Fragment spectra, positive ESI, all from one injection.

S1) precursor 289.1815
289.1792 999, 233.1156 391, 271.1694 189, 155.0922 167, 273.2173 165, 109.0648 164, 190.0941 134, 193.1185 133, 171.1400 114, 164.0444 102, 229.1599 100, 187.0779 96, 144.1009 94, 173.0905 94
Ion formula probably C18H25O3+. Retention 2.9 min.

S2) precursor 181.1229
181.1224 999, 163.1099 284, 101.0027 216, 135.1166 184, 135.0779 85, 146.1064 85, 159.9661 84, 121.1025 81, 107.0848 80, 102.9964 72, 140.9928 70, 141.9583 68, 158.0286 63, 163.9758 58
Tentatively Dihydroactinidiolide, CC1(C)CCCC2(C)OC(=O)C=C12 (C11H16O2, [M+H]+). Retention 3.2 min.

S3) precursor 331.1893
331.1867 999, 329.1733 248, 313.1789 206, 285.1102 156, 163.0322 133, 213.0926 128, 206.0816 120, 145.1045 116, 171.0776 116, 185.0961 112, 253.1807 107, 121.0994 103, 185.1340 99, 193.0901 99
Ion formula probably C20H27O4+. Retention 3.2 min.

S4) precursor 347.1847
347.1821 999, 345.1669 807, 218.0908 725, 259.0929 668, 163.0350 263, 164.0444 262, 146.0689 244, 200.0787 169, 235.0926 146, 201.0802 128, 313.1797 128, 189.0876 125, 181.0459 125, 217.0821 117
Ion formula probably C20H27O5+. This scan alone may not settle the call. Much of the strong signal is not assigned to this ion. Retention 3.3 min.

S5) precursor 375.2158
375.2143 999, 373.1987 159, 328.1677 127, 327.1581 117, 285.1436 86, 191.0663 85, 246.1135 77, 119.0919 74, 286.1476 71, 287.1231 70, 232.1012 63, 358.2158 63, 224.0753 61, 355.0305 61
Ion formula probably C22H31O5+. This scan alone may not settle the call. Retention 3.4 min.

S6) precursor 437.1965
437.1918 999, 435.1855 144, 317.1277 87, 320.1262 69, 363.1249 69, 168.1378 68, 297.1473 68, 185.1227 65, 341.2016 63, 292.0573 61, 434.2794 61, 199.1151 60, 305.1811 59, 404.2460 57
Ion formula probably C24H30NaO6+. Another ion of the same compound would help confirm this. Retention 3.7 min.

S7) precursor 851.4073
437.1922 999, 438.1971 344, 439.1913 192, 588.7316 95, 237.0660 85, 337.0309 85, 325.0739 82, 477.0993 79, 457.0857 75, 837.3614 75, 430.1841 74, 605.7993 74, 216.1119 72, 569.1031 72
Ion formula probably C48H60NaO12+. This scan alone may not settle the call. Retention 3.8 min.
Ranked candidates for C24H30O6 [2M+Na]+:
- Eplerenone, COC(=O)C1CC2=CC(=O)CCC2(C)C23OC2CC2(C)C(CCC24CCC(=O)O4)C13 0.30
- other 0.70
Assigned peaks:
- m/z 569.1031 C29H22NaO11+

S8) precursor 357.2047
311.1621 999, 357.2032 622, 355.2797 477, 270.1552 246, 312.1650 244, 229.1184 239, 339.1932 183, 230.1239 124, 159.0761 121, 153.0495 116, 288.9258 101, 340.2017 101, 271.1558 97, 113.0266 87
Ion formula probably C20H30NaO4+. This scan alone may not settle the call. Retention 5.1 min.
Assigned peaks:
- m/z 357.2032 C20H30NaO4+ (precursor)
- m/z 339.1932 C20H28NaO3+
- m/z 311.1621 C18H24NaO3+
- m/z 229.1184 C13H18NaO2+
- m/z 159.0761 C9H12NaO+

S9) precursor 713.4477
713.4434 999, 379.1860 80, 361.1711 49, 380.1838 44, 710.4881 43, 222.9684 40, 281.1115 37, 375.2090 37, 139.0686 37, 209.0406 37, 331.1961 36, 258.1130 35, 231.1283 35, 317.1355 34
Ion formula probably C36H66NaO12+. Another ion of the same compound would help confirm this. Retention 5.2 min.
Assigned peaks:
- m/z 713.4434 C36H66NaO12+ (precursor)
- m/z 361.1711 C13H29O11+
- m/z 222.9684 C3H4NaO10+

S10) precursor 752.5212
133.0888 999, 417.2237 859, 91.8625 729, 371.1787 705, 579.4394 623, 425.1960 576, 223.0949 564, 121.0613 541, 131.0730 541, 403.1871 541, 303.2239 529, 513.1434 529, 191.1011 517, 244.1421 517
Ion formula probably C44H72NaO8+. What was isolated is the M+1 isotope of that ion. Retention 5.3 min.

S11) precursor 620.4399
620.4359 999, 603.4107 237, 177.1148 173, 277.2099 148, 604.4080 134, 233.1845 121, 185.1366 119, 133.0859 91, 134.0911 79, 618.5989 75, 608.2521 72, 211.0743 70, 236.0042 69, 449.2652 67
The ion is C32H62NO10+. This scan alone may not settle the call. Retention 5.3 min.

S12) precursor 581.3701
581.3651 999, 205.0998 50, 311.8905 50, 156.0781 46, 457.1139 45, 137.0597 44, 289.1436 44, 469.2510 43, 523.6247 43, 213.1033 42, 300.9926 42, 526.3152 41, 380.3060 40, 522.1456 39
Ion formula probably C30H54NaO9+. Another ion of the same compound would help confirm this. Retention 5.3 min.

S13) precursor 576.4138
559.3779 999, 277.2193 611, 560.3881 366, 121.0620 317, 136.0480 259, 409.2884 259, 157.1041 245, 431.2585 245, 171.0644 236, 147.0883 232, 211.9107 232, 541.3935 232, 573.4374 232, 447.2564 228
The ion is C30H58NO9+. Likely class: Benzene and substituted derivatives. This scan alone may not settle the call. Retention 5.4 min.
Assigned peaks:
- m/z 559.3779 C30H55O9+
- m/z 447.2564 C22H39O9+
- m/z 277.2193 C18H29O2+
- m/z 171.0644 C8H11O4+

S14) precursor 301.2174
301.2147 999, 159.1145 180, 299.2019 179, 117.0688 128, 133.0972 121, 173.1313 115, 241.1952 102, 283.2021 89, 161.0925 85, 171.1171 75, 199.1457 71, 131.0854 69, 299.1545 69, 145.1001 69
The ion is C20H29O2+. Retention 5.5 min.

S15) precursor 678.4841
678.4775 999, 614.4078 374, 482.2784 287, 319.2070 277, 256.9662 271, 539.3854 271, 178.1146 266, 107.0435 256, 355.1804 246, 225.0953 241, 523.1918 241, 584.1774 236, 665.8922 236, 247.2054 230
Ion formula probably C35H68NO11+. This scan alone may not settle the call. Retention 6.1 min.

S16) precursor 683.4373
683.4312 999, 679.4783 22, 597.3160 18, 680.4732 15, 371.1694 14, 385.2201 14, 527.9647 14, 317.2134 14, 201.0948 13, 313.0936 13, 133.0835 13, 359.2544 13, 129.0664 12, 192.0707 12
Ion formula probably C35H64NaO11+. Another ion of the same compound would help confirm this. Retention 6.2 min.

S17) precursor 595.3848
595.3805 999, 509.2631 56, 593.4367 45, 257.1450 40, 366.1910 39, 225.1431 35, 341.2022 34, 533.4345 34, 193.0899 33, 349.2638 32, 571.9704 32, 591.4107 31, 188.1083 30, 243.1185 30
Ion formula probably C31H56NaO9+. Another ion of the same compound would help confirm this. Retention 6.2 min.

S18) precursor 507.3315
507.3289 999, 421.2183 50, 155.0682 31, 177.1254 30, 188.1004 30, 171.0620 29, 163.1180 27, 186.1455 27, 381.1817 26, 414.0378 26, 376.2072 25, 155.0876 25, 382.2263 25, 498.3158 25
Ion formula probably C29H47O7+. This scan alone may not settle the call. Retention 6.3 min.

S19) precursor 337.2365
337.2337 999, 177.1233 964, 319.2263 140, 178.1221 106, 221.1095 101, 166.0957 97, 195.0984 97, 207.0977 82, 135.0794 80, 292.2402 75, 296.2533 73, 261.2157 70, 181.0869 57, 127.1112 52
Ion formula probably C20H33O4+. Much of the strong signal is not assigned to this ion. Retention 6.3 min.

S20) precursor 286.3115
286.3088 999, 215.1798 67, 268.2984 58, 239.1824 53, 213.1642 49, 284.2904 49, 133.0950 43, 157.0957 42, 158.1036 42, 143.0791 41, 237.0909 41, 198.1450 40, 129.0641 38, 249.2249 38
Ion formula probably C18H40NO+. This scan alone may not settle the call. Retention 6.7 min.

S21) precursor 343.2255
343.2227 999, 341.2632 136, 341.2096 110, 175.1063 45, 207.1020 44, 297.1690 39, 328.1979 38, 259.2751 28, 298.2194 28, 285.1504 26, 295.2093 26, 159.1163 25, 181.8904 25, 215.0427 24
Ion formula probably C20H32NaO3+. Another ion of the same compound would help confirm this. Retention 6.7 min.

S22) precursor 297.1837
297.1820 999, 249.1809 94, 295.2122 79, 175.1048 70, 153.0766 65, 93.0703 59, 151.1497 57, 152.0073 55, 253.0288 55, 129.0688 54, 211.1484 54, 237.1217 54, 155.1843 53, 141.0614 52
Ion formula probably C18H26NaO2+. Another ion of the same compound would help confirm this. Retention 6.8 min.

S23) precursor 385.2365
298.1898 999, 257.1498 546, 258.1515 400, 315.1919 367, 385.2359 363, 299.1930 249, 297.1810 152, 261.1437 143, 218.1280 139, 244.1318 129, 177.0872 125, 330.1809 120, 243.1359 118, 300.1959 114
Ion formula probably C22H34NaO4+. This scan alone may not settle the call. Retention 7.2 min.
Assigned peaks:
- m/z 385.2359 C22H34NaO4+ (precursor)
- m/z 297.1810 C18H26NaO2+
- m/z 261.1437 C14H22NaO3+
- m/z 257.1498 C15H22NaO2+
- m/z 177.0872 C9H14NaO2+

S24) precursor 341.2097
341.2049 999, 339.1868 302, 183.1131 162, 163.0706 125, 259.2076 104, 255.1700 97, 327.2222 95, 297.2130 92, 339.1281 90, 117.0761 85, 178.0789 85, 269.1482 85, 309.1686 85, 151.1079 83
Ion formula probably C20H30NaO3+. Another ion of the same compound would help confirm this. Retention 7.2 min.

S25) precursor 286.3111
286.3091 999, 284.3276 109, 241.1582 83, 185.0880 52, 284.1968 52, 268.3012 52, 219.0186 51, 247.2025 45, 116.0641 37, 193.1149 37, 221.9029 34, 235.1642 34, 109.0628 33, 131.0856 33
Ion formula probably C18H40NO+. This scan alone may not settle the call. Retention 7.2 min.

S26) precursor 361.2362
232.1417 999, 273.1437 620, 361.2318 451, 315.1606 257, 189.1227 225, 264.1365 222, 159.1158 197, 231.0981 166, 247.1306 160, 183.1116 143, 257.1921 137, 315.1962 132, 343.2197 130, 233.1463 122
Ion formula probably C20H34NaO4+. This scan alone may not settle the call. Retention 7.3 min.
Assigned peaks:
- m/z 361.2318 C20H34NaO4+ (precursor)
- m/z 315.1962 C18H28NaO3+
- m/z 273.1437 C15H22NaO3+
- m/z 257.1921 C18H25O+
- m/z 247.1306 C13H20NaO3+
- m/z 231.0981 C12H16NaO3+
- m/z 189.1227 C11H18NaO+

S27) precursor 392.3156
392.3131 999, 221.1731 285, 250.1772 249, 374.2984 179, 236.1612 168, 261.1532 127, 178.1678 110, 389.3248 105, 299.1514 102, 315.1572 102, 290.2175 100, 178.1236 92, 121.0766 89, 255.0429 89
Ion formula probably C24H42NO3+. This scan alone may not settle the call. Much of the strong signal is not assigned to this ion. Retention 7.4 min.

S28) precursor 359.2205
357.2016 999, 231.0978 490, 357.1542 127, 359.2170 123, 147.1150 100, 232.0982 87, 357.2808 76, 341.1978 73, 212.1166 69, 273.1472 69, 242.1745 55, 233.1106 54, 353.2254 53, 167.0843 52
Ion formula probably C20H32NaO4+. This scan alone may not settle the call. Retention 7.4 min.

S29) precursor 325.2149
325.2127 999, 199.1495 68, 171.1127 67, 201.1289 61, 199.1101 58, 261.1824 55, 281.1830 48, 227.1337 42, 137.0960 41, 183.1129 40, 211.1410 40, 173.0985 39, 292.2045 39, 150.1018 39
Ion formula probably C20H30NaO2+. Another ion of the same compound would help confirm this. Retention 7.4 min.
Assigned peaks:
- m/z 325.2127 C20H30NaO2+ (precursor)
- m/z 201.1289 C14H17O+
- m/z 199.1495 C15H19+
- m/z 137.0960 C9H13O+

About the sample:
Sample origin: Cyanobacteria
Acquired on: maXis
Preparation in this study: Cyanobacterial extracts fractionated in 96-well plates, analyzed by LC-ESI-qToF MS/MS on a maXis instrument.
Method: LC-ESI-qToF MS/MS, maXis
Title: Cyanobacteria
MassIVE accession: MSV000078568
